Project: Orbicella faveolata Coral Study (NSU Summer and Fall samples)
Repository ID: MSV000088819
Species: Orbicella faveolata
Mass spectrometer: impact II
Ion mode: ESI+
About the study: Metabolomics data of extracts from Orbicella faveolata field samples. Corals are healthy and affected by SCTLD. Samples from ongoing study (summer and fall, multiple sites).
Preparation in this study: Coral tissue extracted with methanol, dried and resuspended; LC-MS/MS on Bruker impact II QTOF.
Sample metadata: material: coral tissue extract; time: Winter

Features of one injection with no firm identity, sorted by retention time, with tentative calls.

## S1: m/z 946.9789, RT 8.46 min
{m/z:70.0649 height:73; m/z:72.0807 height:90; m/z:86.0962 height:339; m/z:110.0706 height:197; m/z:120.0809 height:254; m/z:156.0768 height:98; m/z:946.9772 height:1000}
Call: Fragments with one fitting formula: 156.0768 C6H10N3O2+, 120.0809 C8H10N+, 110.0706 C5H8N3+, 86.0962 C5H12N+, 72.0807 C4H10N+, 70.0649 C4H8N+. No confident formula. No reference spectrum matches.

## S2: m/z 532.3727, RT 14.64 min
{m/z:86.0964 height:201 label:C5H12N+; m/z:104.1070 height:651 label:C5H14NO+; m/z:118.0869 height:53 label:C5H12NO2+; m/z:146.9818 height:138 label:C2H5NaO4P+; m/z:473.3006 height:238 label:C23H47NaO6P+ (C3H9N lost); m/z:532.3724 height:1000 label:C26H56NNaO6P+ precursor}
Call: Likely the lipid LPC O-18:0 (C26H56NO6P, [M+Na]+). Estimated probability 0.84.

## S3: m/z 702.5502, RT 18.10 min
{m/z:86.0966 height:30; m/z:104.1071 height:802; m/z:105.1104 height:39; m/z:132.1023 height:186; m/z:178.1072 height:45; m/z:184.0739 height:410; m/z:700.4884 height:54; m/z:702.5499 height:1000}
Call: Fragments with one fitting formula: 132.1023 C6H14NO2+, 104.1071 C5H14NO+. No confident formula. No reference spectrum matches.

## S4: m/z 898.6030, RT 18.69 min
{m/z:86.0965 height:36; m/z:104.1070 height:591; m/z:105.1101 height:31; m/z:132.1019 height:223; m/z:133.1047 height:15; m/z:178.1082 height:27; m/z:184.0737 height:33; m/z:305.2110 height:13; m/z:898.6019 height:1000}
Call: Fragments with one fitting formula: 132.1019 C6H14NO2+, 104.1070 C5H14NO+, 86.0965 C5H12N+. No confident formula. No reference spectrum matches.

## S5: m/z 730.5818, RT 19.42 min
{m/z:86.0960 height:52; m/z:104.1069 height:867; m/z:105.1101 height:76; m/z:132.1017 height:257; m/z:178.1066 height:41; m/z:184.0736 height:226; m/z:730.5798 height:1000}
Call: Fragments with one fitting formula: 132.1017 C6H14NO2+, 104.1069 C5H14NO+, 86.0960 C5H12N+. No confident formula. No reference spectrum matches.

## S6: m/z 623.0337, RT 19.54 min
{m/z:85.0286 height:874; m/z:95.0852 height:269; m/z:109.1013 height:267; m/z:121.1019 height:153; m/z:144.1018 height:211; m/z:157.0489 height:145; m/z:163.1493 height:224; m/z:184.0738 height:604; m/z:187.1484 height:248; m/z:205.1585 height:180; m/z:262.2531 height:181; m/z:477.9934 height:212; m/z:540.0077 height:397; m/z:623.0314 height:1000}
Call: Fragments with one fitting formula: 144.1018 C7H14NO2+, 109.1013 C8H13+, 95.0852 C7H11+, 85.0286 C4H5O2+. No confident formula. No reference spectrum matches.

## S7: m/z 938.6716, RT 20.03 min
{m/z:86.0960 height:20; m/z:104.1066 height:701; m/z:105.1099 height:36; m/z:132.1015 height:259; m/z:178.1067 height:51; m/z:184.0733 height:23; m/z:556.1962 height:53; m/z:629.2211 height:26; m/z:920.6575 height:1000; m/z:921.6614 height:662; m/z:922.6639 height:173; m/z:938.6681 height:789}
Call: Fragments with one fitting formula: 132.1015 C6H14NO2+, 104.1066 C5H14NO+. No confident formula. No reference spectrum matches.

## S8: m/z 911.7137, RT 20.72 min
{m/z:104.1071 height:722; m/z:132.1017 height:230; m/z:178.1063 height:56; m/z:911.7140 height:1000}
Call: Ion formula probably C56H96NO8+.

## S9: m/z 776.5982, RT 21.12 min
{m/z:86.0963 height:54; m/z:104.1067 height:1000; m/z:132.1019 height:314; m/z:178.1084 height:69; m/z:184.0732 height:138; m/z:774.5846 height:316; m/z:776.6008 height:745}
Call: Fragments with one fitting formula: 132.1019 C6H14NO2+, 104.1067 C5H14NO+, 86.0963 C5H12N+. No confident formula. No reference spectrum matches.
